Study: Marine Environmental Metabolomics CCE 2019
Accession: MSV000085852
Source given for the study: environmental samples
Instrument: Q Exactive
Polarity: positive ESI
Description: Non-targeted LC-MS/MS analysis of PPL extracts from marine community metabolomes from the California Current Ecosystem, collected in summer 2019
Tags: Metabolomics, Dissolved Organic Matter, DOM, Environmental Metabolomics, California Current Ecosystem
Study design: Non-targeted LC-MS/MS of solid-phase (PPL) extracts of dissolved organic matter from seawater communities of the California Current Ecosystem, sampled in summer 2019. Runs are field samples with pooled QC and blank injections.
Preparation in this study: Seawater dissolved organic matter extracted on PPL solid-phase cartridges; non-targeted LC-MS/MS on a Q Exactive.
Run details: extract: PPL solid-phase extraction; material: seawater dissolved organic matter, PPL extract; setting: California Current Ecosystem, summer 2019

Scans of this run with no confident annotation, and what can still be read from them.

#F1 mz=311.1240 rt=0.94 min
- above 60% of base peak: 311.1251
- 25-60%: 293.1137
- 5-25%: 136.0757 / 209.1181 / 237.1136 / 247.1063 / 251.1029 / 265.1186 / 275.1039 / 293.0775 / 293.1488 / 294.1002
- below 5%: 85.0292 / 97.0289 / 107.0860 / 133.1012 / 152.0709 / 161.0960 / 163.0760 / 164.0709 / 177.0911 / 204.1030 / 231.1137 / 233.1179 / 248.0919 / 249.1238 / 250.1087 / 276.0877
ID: Ion C14H19N2O6+, likely [M+H]+ of C14H18N2O6; structure open. This scan alone may not settle the call.
Fragment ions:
- m/z 311.1251 C14H19N2O6+ precursor
- m/z 293.1137 C14H17N2O5+ (loss of H2O)
- m/z 276.0877 C14H14NO5+ (loss of H2O + NH3)
- m/z 275.1039 C14H15N2O4+ (loss of 2 H2O)
- m/z 265.1186 C13H17N2O4+ (loss of CH2O2)
- m/z 251.1029 C12H15N2O4+ (loss of C2H4O2)
- m/z 250.1087 C13H16NO4+ (loss of CH3NO2)
- m/z 249.1238 C13H17N2O3+ (loss of CH2O3)
- m/z 248.0919 C13H14NO4+ (loss of CH5NO2)
- m/z 237.1136 C13H17O4+ (loss of CH2N2O2)
- m/z 231.1137 C13H15N2O2+ (loss of CH4O4)
- m/z 209.1181 C12H17O3+
- m/z 204.1030 C12H14NO2+
- m/z 177.0911 C11H13O2+
- m/z 164.0709 C9H10NO2+
- m/z 163.0760 C10H11O2+
- m/z 152.0709 C8H10NO2+
- m/z 136.0757 C8H10NO+
- m/z 107.0860 C8H11+
- m/z 97.0289 C5H5O2+
- m/z 85.0292 C4H5O2+

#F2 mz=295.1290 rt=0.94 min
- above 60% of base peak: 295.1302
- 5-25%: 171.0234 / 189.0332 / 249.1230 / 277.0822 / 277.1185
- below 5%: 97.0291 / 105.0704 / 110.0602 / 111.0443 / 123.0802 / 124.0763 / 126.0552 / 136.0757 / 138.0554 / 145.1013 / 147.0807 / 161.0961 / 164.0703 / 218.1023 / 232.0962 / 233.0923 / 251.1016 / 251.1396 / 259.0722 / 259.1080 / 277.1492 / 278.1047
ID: Ion formula C14H19N2O5+; adduct and structure open. This scan alone may not settle the call.
Fragment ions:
- m/z 295.1302 C14H19N2O5+ precursor
- m/z 277.1185 C14H17N2O4+ (loss of H2O)
- m/z 259.1080 C14H15N2O3+ (loss of 2 H2O)
- m/z 251.1396 C13H19N2O3+ (loss of CO2)
- m/z 233.0923 C12H13N2O3+ (loss of C2H6O2)
- m/z 218.1023 C9H16NO5+ (loss of C5H3N)
- m/z 164.0703 C9H10NO2+
- m/z 147.0807 C10H11O+
- m/z 138.0554 C7H8NO2+
- m/z 136.0757 C8H10NO+
- m/z 126.0552 C6H8NO2+
- m/z 124.0763 C7H10NO+
- m/z 123.0802 C8H11O+
- m/z 111.0443 C6H7O2+
- m/z 110.0602 C6H8NO+
- m/z 105.0704 C8H9+
- m/z 97.0291 C5H5O2+

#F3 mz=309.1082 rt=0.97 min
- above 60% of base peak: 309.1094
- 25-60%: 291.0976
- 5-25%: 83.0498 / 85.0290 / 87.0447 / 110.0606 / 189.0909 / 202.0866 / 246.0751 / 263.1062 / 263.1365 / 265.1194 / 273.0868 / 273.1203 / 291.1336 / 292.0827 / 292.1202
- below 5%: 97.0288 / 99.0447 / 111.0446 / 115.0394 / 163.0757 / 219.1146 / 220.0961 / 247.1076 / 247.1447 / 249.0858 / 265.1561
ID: Ion C14H17N2O6+, likely [M+H]+ of C14H16N2O6; structure open.
Fragment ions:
- m/z 309.1094 C14H17N2O6+ precursor
- m/z 292.0827 C14H14NO6+ (loss of NH3)
- m/z 291.0976 C14H15N2O5+ (loss of H2O)
- m/z 265.1194 C13H17N2O4+ (loss of CO2)
- m/z 247.1076 C13H15N2O3+ (loss of CH2O3)
- m/z 202.0866 C12H12NO2+
- m/z 189.0909 C12H13O2+
- m/z 163.0757 C10H11O2+
- m/z 115.0394 C5H7O3+
- m/z 111.0446 C6H7O2+
- m/z 110.0606 C6H8NO+
- m/z 99.0447 C5H7O2+
- m/z 97.0288 C5H5O2+
- m/z 87.0447 C4H7O2+
- m/z 85.0290 C4H5O2+
- m/z 83.0498 C5H7O+
Structure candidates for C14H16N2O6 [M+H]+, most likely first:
- Indicaxanthin, O=C([O-])C1=CC(=CC=[N+]2CCCC2C(=O)O)CC(C(=O)O)N1, p=0.28
- not listed, p=0.72
